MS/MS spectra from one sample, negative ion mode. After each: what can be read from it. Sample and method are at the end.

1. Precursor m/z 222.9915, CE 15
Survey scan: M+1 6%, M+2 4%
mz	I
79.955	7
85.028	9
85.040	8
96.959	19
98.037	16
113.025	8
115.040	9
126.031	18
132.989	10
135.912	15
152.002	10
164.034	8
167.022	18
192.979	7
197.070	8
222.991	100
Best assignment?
Best ion formula, uncertain: C6H7O7S-. This scan alone may not settle the call. tR 1.2 min.

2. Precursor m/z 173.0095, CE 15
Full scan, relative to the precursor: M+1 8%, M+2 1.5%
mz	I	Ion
85.029	100	C4H5O2- (loss of C2O4)
120.404	80
Annotation?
Ion C6H5O6-, likely [M-H]- of C6H6O6; structure open. This scan alone may not settle the call. Confidence 0.84. tR 1.1 min.
Structure candidates for C6H6O6 [M-H]-, most likely first: Aconitic acid, O=C(O)C=C(CC(=O)O)C(=O)O: 15%; 3,4-dioxohexanedioic acid, O=C(O)CC(=O)C(=O)CC(=O)O: 3%; something else: 82%

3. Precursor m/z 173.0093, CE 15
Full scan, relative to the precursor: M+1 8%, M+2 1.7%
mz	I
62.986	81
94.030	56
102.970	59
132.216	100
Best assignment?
Best ion formula, uncertain: C6H5O6-. This scan alone may not settle the call. Much of the strong signal is not assigned to this ion. tR 1.0 min.

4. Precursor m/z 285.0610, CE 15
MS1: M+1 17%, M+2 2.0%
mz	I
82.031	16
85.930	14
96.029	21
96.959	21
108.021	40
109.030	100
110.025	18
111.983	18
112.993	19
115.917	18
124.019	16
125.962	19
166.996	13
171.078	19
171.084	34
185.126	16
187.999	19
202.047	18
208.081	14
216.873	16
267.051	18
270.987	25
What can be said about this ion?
Best ion formula, uncertain: C12H13O8-. This scan alone may not settle the call. Much of the strong signal is not assigned to this ion. tR 1.2 min.

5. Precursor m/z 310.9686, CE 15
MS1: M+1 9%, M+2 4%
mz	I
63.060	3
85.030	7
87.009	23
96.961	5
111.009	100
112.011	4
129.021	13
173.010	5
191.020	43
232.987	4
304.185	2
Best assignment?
Tentative formulas, best first: C8H7O11S- (65% of fragment height). tR 1.0 min.

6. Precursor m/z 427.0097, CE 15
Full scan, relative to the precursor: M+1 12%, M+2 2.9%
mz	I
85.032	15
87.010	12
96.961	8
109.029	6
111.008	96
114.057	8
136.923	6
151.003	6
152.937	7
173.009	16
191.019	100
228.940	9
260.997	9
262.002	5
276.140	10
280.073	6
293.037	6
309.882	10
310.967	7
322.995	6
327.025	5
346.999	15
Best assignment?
Not annotated. tR 1.1 min.

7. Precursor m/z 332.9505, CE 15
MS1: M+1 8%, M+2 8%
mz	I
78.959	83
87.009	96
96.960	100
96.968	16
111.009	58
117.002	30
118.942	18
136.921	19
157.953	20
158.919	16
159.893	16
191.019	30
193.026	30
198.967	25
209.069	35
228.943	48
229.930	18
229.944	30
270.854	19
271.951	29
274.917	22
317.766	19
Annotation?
No confident match or formula. tR 1.1 min.

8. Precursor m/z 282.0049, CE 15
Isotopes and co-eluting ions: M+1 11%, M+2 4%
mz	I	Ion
72.009	37	C2H2NO2-
83.014	4	C4H3O2- (loss of C5H6NNaO4S)
97.040	4
106.043	9
107.051	53	C7H7O- (loss of C2H2NNaO5S)
108.022	6
108.055	9
109.029	16	C6H5O2- (loss of C3H4NNaO4S)
132.046	7	C8H6NO- (loss of CH3NaO5S)
133.051	10
174.966	7
187.008	28	C7H7O4S- (loss of C2H2NNaO2)
188.009	7
189.004	4
197.042	6
202.049	35	C9H9NNaO3- (loss of SO3)
203.052	10
211.181	5
214.020	12	C8H8NO4S- (loss of CHNaO2)
222.072	6
263.994	5	C9H7NNaO5S- (loss of H2O)
282.005	100	C9H9NNaO6S- (precursor)
What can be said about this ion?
[M+Na-2H]- of C9H11NO6S; best candidate, uncertain: tyrosine O-sulfate, NC(Cc1ccc(OS(=O)(=O)O)cc1)C(=O)O. Class: Carboxylic acids and derivatives. This ion alone may not settle the call. Confidence 0.70. tR 1.2 min.

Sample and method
Instrument: Waters SYNAPT G2-S
